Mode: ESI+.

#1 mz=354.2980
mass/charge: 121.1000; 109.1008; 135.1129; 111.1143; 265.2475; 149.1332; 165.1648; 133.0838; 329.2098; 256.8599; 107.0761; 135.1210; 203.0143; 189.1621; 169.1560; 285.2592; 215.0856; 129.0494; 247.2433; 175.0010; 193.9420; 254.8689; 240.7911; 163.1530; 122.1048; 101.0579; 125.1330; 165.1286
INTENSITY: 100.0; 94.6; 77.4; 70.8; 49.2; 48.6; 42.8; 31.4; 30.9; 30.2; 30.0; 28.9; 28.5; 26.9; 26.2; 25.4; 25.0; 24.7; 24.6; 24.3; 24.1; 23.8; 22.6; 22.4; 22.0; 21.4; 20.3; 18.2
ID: Low-mass fragments fit 149.1332 C11H17+, 125.1330 C9H17+, 109.1008 C8H13+. No formula scored well. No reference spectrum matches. Retention time: 11.2 min.

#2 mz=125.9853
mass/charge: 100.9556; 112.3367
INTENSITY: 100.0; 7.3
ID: Likely inorganic or metal-containing ion. A better scan would help confirm this. Retention time: 10.0 min.

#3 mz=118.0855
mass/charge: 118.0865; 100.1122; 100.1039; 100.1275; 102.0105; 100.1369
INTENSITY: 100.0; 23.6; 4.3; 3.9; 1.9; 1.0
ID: Best ion formula, uncertain: C5H12NO2+. Retention time: 9.7 min.

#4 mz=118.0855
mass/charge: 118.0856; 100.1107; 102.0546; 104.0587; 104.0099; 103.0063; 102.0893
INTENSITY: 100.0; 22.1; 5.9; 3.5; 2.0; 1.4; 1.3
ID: Best ion formula, uncertain: C5H12NO2+. Retention time: 15.5 min.

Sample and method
Species named by the depositors: Environmental
MS platform: Agilent 6545 LC/Q-TOF
Run details: material: ex vivo human gut microbiome community
Title: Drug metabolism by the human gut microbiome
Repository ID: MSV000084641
